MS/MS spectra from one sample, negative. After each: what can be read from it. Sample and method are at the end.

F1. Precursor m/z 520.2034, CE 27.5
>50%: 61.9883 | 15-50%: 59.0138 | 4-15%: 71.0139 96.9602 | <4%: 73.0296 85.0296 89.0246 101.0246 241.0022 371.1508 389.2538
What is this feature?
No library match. Formula candidates: C22H34NO13-, score 0.90. Under C22H34NO13-: fragment formulas: 71.0139 C3H3O2-, 59.0138 C2H3O2-.

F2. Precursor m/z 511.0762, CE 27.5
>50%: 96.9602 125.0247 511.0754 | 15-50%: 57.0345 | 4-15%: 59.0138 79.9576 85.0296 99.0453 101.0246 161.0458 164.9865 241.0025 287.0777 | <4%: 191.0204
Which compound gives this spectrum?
C18H23O15S-; most likely C18H24O15S as [M-H]-. No structure assigned.
Peak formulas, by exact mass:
- 57.0345 C3H5O-
- 59.0138 C2H3O2-
- 85.0296 C4H5O2-
- 96.9602 HO4S-
- 99.0453 C5H7O2-
- 101.0246 C4H5O3-
- 125.0247 C6H5O3-
- 161.0458 C6H9O5-
- 164.9865 C4H5O5S-
- 241.0025 C6H9O8S-
- 287.0777 C12H15O8-
- 511.0754 C18H23O15S- precursor

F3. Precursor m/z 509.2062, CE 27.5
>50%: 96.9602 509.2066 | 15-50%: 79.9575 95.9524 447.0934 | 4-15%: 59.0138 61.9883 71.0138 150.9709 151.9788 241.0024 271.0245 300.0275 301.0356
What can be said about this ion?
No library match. Formula candidates: C23H33N4O7S-, score 0.09. By mass alone: 71.0138 C3H3O2-, 59.0138 C2H3O2-.

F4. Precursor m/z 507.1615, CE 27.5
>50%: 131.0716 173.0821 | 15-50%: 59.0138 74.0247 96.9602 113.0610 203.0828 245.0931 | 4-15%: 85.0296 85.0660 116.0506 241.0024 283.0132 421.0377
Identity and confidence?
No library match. Formula candidates: C24H31N2O6S2-, score 0.36. By mass alone: 173.0821 C8H13O4-, 131.0716 C6H11O3-, 116.0506 C8H6N-, 113.0610 C6H9O2-, 85.0660 C5H9O-, 85.0296 C4H5O2-, 74.0247 C2H4NO2-, 59.0138 C2H3O2-. Commonly read as 74.0247 (glycinate), though other structures fit.

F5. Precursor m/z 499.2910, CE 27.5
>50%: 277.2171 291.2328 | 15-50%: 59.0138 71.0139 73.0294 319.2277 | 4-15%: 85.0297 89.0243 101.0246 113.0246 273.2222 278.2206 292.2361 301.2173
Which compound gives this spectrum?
Ion formula probably C26H43O9-.
Peak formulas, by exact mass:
- 59.0138 C2H3O2-
- 71.0139 C3H3O2-
- 73.0294 C3H5O2-
- 85.0297 C4H5O2-
- 89.0243 C3H5O3-
- 101.0246 C4H5O3-
- 113.0246 C5H5O3-
- 273.2222 C19H29O-
- 277.2171 C18H29O2-
- 291.2328 C19H31O2-
- 301.2173 C20H29O2-
- 319.2277 C20H31O3-

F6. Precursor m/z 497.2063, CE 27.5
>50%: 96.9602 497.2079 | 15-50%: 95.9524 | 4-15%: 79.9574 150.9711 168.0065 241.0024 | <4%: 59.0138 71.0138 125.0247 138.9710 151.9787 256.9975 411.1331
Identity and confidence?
Ion formula probably C21H37O11S-.
Peak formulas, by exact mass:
- 59.0138 C2H3O2-
- 71.0138 C3H3O2-
- 96.9602 HO4S-
- 125.0247 C6H5O3-
- 138.9710 C2H3O5S-
- 150.9711 C3H3O5S-
- 241.0024 C6H9O8S-
- 497.2079 C21H37O11S- precursor

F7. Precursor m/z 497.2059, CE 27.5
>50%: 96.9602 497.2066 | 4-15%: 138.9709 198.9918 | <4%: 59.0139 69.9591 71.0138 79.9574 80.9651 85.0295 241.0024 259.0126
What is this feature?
Ion formula probably C21H37O11S-.
Peak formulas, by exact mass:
- 96.9602 HO4S-
- 138.9709 C2H3O5S-
- 198.9918 C4H7O7S-
- 241.0024 C6H9O8S-
- 497.2066 C21H37O11S- precursor

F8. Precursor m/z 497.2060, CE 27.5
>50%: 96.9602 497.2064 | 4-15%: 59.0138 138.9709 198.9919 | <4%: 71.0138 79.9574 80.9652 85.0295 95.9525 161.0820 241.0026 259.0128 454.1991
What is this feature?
Ion formula probably C21H37O11S-.
Peak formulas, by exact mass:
- 59.0138 C2H3O2-
- 96.9602 HO4S-
- 138.9709 C2H3O5S-
- 161.0820 C7H13O4-
- 198.9919 C4H7O7S-
- 241.0026 C6H9O8S-
- 497.2064 C21H37O11S- precursor

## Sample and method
Organism listed for the study: Pithecellobium dulce
Acquired on: Q Exactive
Data set: Reference metabolome of Pithecellobium dulce, several tissues, redundant spectra removed
